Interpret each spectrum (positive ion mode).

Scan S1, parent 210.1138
large, over 15%:
210.1130 [precursor], 136.0754 [C8H10NO+]
small, up to 15%:
193.0873 [C11H13O3+], 162.0553 [C9H8NO2+], 163.0603, 96.0454 [C5H6NO+], 151.0744, 84.0808 [C5H10N+], 193.1315, 166.1256, 151.1271, 177.1168, 163.1182, 149.0746, 147.0478, 165.1069, 147.0904, 163.0335, 123.0985, 119.0499 [C8H7O+], 184.0904, 179.9540, 124.0671, 192.0688, 208.0102, 114.1038, 153.0734, 175.0918, 147.1171, 200.1484, 126.9742, 175.1209, 193.1746, 200.1197, 114.0666, 192.0970
Result: C11H16NO3+; most likely C11H15NO3 as [M+H]+. No structure assigned. Estimated probability 0.90. tR 2.0 min.
Structure candidates for C11H15NO3 [M+H]+, most likely first: Tyrosine ethyl ester, CCOC(=O)C(N)Cc1ccc(O)cc1 (0.25); other (0.75)

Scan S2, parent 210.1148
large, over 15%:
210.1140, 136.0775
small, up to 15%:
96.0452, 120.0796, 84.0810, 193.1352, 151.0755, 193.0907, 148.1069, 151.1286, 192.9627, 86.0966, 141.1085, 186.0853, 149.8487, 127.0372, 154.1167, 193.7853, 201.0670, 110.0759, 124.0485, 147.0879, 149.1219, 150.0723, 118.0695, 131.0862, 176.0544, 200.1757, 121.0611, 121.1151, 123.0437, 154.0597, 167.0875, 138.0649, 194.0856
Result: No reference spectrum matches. No confident formula. By mass alone: 131.0862 C10H11+, 96.0452 C5H6NO+, 86.0966 C5H12N+. tR 2.0 min.

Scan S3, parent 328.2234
large, over 15%:
116.0710 [C5H10NO2+], 120.0814 [C8H10N+], 213.1618 [C11H21N2O2+], 86.0958, 185.1680, 326.1837, 129.1028 [C6H13N2O+]
small, up to 15%:
117.0725, 186.1716, 132.0802, 127.0885, 160.0424, 206.1049, 209.1142, 128.0714 [C6H10NO2+], 196.0939, 214.1588 [C15H20N+], 215.1374, 229.1527, 128.1089, 182.0830 [C9H12NO3+], 271.1422, 151.0834, 215.0801, 130.0841, 149.0728, 175.0932, 181.0981 [C9H13N2O2+], 102.0578, 130.0995, 269.1472, 285.1377, 295.1631, 311.1482, 243.1412, 84.0393
Result: C16H30N3O4+; most likely C16H29N3O4 as [M+H]+. No structure assigned. Estimated probability 0.82. tR 2.2 min.
Structure candidates for C16H29N3O4 [M+H]+, most likely first: Ile-Val-Pro, CCC(C)C(N)C(=O)NC(C(=O)N1CCCC1C(=O)O)C(C)C (0.18); Leu-Val-Pro, CC(C)CC(N)C(=O)NC(C(=O)N1CCCC1C(=O)O)C(C)C (0.16); Val-Ile-Pro, CCC(C)C(NC(=O)C(N)C(C)C)C(=O)N1CCCC1C(=O)O (0.09); Val-Leu-Pro, CC(C)CC(NC(=O)C(N)C(C)C)C(=O)N1CCCC1C(=O)O (0.08); other (0.49)

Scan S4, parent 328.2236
large, over 15%:
116.0714 [C5H10NO2+], 213.1600 [C11H21N2O2+], 185.1666 [C10H21N2O+], 86.0964 [C5H12N+], 328.2241 [precursor], 120.0822 [C8H10N+]
small, up to 15%:
215.1424 [C13H17N3+•], 326.2012, 214.1659, 229.1551 [C11H21N2O3+], 129.1051, 182.0842, 117.0744, 160.0439, 313.1877, 210.1122, 102.0566, 187.1456 [C9H19N2O2+], 121.0882, 190.0476, 165.0659 [C8H9N2O2+], 283.1794, 181.0672, 259.1599, 311.1082, 136.0773 [C8H10NO+], 181.1081, 189.1022, 103.0583, 207.0816, 182.1220, 162.0572, 319.1019, 166.0902, 212.1032 [C9H14N3O3+], 198.1069
Result: C16H30N3O4+; most likely C16H29N3O4 as [M+H]+. No structure assigned. Estimated probability 0.81. tR 2.2 min.
Structure candidates for C16H29N3O4 [M+H]+, most likely first: Ile-Val-Pro, CCC(C)C(N)C(=O)NC(C(=O)N1CCCC1C(=O)O)C(C)C (0.15); Leu-Val-Pro, CC(C)CC(N)C(=O)NC(C(=O)N1CCCC1C(=O)O)C(C)C (0.13); Val-Leu-Pro, CC(C)CC(NC(=O)C(N)C(C)C)C(=O)N1CCCC1C(=O)O (0.09); Val-Ile-Pro, CCC(C)C(NC(=O)C(N)C(C)C)C(=O)N1CCCC1C(=O)O (0.07); other (0.56)

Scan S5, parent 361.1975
large, over 15%:
200.1299 [C10H18NO3+], 361.1970 [precursor], 309.1822, 86.0963 [C5H12N+], 343.1880 [C16H27N2O6+], 325.1753, 227.1763 [C12H23N2O2+], 345.2034, 218.1409 [C10H20NO4+], 307.1652 [C16H23N2O4+], 327.1899, 186.1130 [C9H16NO3+], 199.1823 [C11H23N2O+]
small, up to 15%:
247.1298 [C10H19N2O5+], 182.1174 [C10H16NO2+], 152.1082 [C9H14NO+], 359.1371, 166.1222, 166.0605, 201.1326, 114.0589, 308.1716 [C13H26NO7+], 164.1098, 359.2208, 168.1051, 116.0707 [C5H10NO2+], 129.1047, 326.1754, 344.1861, 231.1022 [C14H15O3+], 132.1024 [C6H14NO2+], 228.1812, 203.1004, 170.0812 [C8H12NO3+], 136.0790, 359.6924
Result: Ion formula probably C16H29N2O7+. A better scan would help confirm this. Estimated probability 0.72. tR 2.0 min.

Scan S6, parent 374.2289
large, over 15%:
86.0966 [C5H12N+], 199.1815 [C11H23N2O+], 227.1737, 374.2317 [precursor], 147.0776 [C5H11N2O3+], 372.1777, 175.1111 [C10H13N3+•], 228.1834, 161.0936 [C6H13N2O3+], 171.1093
small, up to 15%:
200.1818, 116.0722, 129.1025 [C6H13N2O+], 148.0609 [C5H10NO4+], 356.1115, 357.1823, 225.1187, 270.1822 [C13H24N3O3+], 136.0765 [C8H10NO+], 185.1681, 130.0501 [C5H8NO3+], 372.6593, 372.7127, 147.1155, 215.1433 [C15H19O+], 219.1362 [C9H19N2O4+], 244.1326, 256.1696, 148.0801, 261.1467 [C11H21N2O5+], 243.1318, 84.0818 [C5H10N+], 369.1758, 110.0729, 126.0211, 156.0752
Result: C17H32N3O6+; most likely C17H31N3O6 as [M+H]+. No structure assigned. Estimated probability 0.84. tR 2.0 min.
Structure candidates for C17H31N3O6 [M+H]+, most likely first: Leu-Leu-Glu, CC(C)CC(N)C(=O)NC(CC(C)C)C(=O)NC(CCC(=O)O)C(=O)O (0.29); Ile-Ile-Glu, CCC(C)C(N)C(=O)NC(C(=O)NC(CCC(=O)O)C(=O)O)C(C)CC (0.10); Ile-Leu-Glu, CCC(C)C(N)C(=O)NC(CC(C)C)C(=O)NC(CCC(=O)O)C(=O)O (0.10); Leu-Ile-Glu, CCC(C)C(NC(=O)C(N)CC(C)C)C(=O)NC(CCC(=O)O)C(=O)O (0.06); other (0.45)

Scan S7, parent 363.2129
large, over 15%:
309.1831 [C16H25N2O4+], 200.1285 [C10H18NO3+], 361.1979, 363.2127 [precursor], 327.1920 [C16H27N2O5+], 345.2019 [C16H29N2O6+], 325.1750, 343.1877, 186.1125 [C9H16NO3+], 231.0979 [C9H15N2O5+], 307.1666, 218.1413 [C13H18N2O+•], 164.1080 [C10H14NO+], 182.1167
small, up to 15%:
310.1826, 166.1228 [C10H16NO+], 344.1841, 328.1955, 201.1334, 168.1007, 203.1035 [C8H15N2O4+], 150.0913 [C9H12NO+], 86.0980, 346.2025, 308.1683, 152.1082 [C9H14NO+], 243.1357 [C11H19N2O4+], 326.1759, 132.1028 [C6H14NO2+], 263.1748, 229.1542, 217.1364, 204.1244 [C9H18NO4+], 114.0648, 231.0610, 136.0747
Result: Ion formula probably C16H31N2O7+. A better scan would help confirm this. Estimated probability 0.70. tR 2.0 min.

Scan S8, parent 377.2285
large, over 15%:
200.1297 [C10H18NO3+], 323.1956, 377.2292 [precursor], 341.2086 [C17H29N2O5+], 359.2166, 86.0960 [C5H12N+], 164.1066, 166.1219, 201.1255 [C9H17N2O3+], 375.1721, 218.1381
small, up to 15%:
129.1018, 375.1459, 360.2277, 182.1165, 228.1368, 229.1189 [C10H17N2O4+], 147.1161, 183.1229, 182.0912, 324.1931, 342.2063, 360.1947, 136.0636, 126.0539, 375.6955, 110.0708, 144.0677, 150.0562 [C8H8NO2+], 339.1884, 375.2156, 167.1292, 357.1886, 360.1317, 357.1465, 215.1378
Result: C17H33N2O7+; most likely C17H32N2O7 as [M+H]+. No structure assigned. A better scan would help confirm this. Estimated probability 0.75. tR 2.2 min.

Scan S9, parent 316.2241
large, over 15%:
227.1756 [C12H23N2O2+], 86.0962 [C5H12N+], 199.1804 [C11H23N2O+], 116.0714 [C5H10NO2+], 316.2231 [precursor], 173.1296 [C8H17N2O2+], 203.1410 [C9H19N2O3+], 201.1221, 84.0812 [C5H10N+], 186.1007, 157.0983 [C7H13N2O2+]
small, up to 15%:
215.1412 [C10H19N2O3+], 200.1828, 156.0781 [C6H10N3O2+], 228.1835, 120.0843, 314.1770, 299.1063, 314.2057, 132.1050, 185.0921 [C8H13N2O3+], 200.1253, 114.0686, 184.0746, 207.1155, 285.1368, 185.1303 [C9H17N2O2+], 216.1001 [C8H14N3O4+], 175.1160, 201.1792, 314.1413, 128.1071 [C7H14NO+], 134.0980 [C9H12N+], 301.1307, 136.0761 [C8H10NO+], 244.1301 [C10H18N3O4+]
Result: C15H30N3O4+; most likely C15H29N3O4 as [M+H]+. No structure assigned. A better scan would help confirm this. Estimated probability 0.88. tR 2.1 min.

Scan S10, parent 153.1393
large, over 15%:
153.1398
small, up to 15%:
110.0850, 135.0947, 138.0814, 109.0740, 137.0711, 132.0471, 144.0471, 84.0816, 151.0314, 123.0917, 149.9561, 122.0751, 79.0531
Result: Ion formula probably C9H17N2+. tR 2.2 min.

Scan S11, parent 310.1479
large, over 15%:
310.1482 [precursor], 146.0279 [C5H8NO2S+]
small, up to 15%:
86.0968 [C5H12N+], 100.0215 [C4H6NS+], 274.0906, 163.0712, 308.1981, 308.1589, 308.1245, 291.1330, 147.0294, 221.0433, 265.1498, 176.0787, 264.1393, 291.0829, 210.0789, 84.0816 [C5H10N+], 204.0702 [C8H14NO3S+], 208.0946, 195.1107, 132.1041, 209.1267, 263.1381, 294.0960, 110.0566, 208.0290, 116.0725, 129.1038, 240.0547, 272.1752, 182.0506, 260.0970, 137.0478, 179.0263, 137.0734
Result: Ion formula probably C16H24NO3S+. Class: Carboxylic acids and derivatives. Estimated probability 0.62. tR 2.2 min.
Structure candidates for C16H23NO3S [M+H]+, most likely first: CCC(C)(C)c1ccc(OCC2NC(C(=O)O)CS2)cc1 (0.10); CC(C)CC(NC(=O)C(CS)Cc1ccccc1)C(=O)O (0.06); other (0.84)

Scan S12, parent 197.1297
large, over 15%:
197.1297 [precursor], 151.0877 [C8H11N2O+]
small, up to 15%:
169.0979 [C8H13N2O2+], 109.0764 [C6H9N2+], 129.1036 [C6H13N2O+], 120.0827, 152.0883, 109.0569, 84.0807, 137.0583, 180.0621, 121.0847, 174.1261, 150.0568, 134.0993, 166.0842, 183.1513
Result: Ion formula probably C10H17N2O2+. May be an in-source fragment. Estimated probability 0.54. tR 2.1 min.

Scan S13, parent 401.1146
large, over 15%:
303.1385 [C13H23N2O4S+], 401.1125 [precursor], 217.1188, 304.1407, 187.1088 [C8H15N2O3+], 159.0618
small, up to 15%:
142.0877 [C7H12NO2+], 132.0480 [C5H10NOS+], 86.0958, 305.1382, 399.2262, 184.0994, 141.0672 [C6H9N2O2+], 129.1037 [C6H13N2O+], 261.1306, 201.0788, 175.0552, 399.1470, 306.1760, 173.0923 [C7H13N2O3+], 201.1204, 243.1390, 399.1885, 208.0630, 359.1081, 116.0678, 211.1231, 114.0664, 157.1047, 158.0293, 210.0573, 223.1176, 157.1273, 185.1299, 84.0814, 297.1180
Result: Tentatively S-acetylphosphopantotheine, CC(=O)SCCNC(=O)CCNC(=O)C(O)C(C)(C)COP(=O)(O)O (C13H25N2O8PS, [M+H]+). Estimated probability 0.59. tR 2.1 min.
Structure candidates for C13H25N2O8PS [M+H]+, most likely first: S-acetylphosphopantotheine, CC(=O)SCCNC(=O)CCNC(=O)C(O)C(C)(C)COP(=O)(O)O (0.59); CC(=O)SCCNC(=O)CCNC(=O)C(O)CC(C)(C)OP(=O)(O)O (0.03); other (0.38)

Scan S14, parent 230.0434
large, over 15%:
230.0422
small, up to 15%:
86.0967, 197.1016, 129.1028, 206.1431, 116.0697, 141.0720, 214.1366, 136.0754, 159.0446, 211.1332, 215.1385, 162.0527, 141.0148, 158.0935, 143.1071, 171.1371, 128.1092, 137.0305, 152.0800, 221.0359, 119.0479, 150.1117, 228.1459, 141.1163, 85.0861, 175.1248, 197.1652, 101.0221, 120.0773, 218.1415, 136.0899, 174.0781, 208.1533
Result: Ion formula probably C10H9NNaO4+. Another ion of the same compound would help confirm this. tR 2.1 min.

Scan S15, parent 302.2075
large, over 15%:
302.2069 [precursor], 227.1762 [C12H23N2O2+], 86.0965 [C5H12N+], 199.1808 [C11H23N2O+], 116.0724, 229.1563 [C11H21N2O3+], 189.1262 [C11H15N3+•], 84.0807 [C5H10N+], 129.1020 [C6H13N2O+], 147.1135 [C6H15N2O2+], 185.1311, 228.1794, 169.0985 [C8H13N2O2+], 300.1944, 114.0646, 87.0987, 283.1370, 130.0856, 256.1340, 285.1851, 300.1588, 300.1263, 145.0978 [C6H13N2O2+], 114.0903, 88.0375
small, up to 15%:
158.1191 [C8H16NO2+], 200.1877, 293.6908, 300.6798, 157.0987 [C7H13N2O2+], 295.1260, 166.0587, 84.0454 [C4H6NO+], 219.0793, 120.0689 [C7H8N2+•], 170.0592 [C8H10O4+•]
Result: Ion formula probably C14H28N3O4+. Estimated probability 0.69. tR 2.0 min.
Structure candidates for C14H27N3O4 [M+H]+, most likely first: Ile-Ile-Gly, CCC(C)C(N)C(=O)NC(C(=O)NCC(=O)O)C(C)CC (0.08); Ile-Leu-Gly, CCC(C)C(N)C(=O)NC(CC(C)C)C(=O)NCC(=O)O (0.06); Ile-Gly-Ile, CCC(C)C(N)C(=O)NCC(=O)NC(C(=O)O)C(C)CC (0.05); other (0.81)

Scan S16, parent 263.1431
large, over 15%:
263.1433 [precursor], 86.0962 [C5H12N+], 150.0585 [C5H12NO2S+], 130.0865 [C6H12NO2+]
small, up to 15%:
217.1409, 120.0812 [C8H10N+], 133.0513, 147.1155, 84.0815 [C5H10N+], 147.0649, 215.1498, 240.1363, 87.1010, 244.1302, 246.0786, 244.0643, 253.1422, 244.1047, 138.0914, 216.1225, 230.0820, 237.1385, 133.0880, 246.1403, 196.1012, 84.0445, 242.1915, 185.1256, 198.1187, 249.1485, 251.0810, 168.0673, 183.0763, 131.0602, 186.1048, 197.0567
Result: C11H23N2O3S+; most likely C11H22N2O3S as [M+H]+. No structure assigned. Estimated probability 0.86. tR 2.0 min.

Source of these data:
Source: Mus musculus
MS platform: maXis
Study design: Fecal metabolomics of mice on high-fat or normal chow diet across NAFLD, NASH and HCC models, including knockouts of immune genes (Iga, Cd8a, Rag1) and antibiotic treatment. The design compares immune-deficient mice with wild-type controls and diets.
Material: feces
Method: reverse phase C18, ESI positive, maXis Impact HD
Extract: ethanol-water (9:1)
Treatment: normal chow diet
Health: FVB none
Time: 5 months
Strain: FVB
Antibiotics: none
Study: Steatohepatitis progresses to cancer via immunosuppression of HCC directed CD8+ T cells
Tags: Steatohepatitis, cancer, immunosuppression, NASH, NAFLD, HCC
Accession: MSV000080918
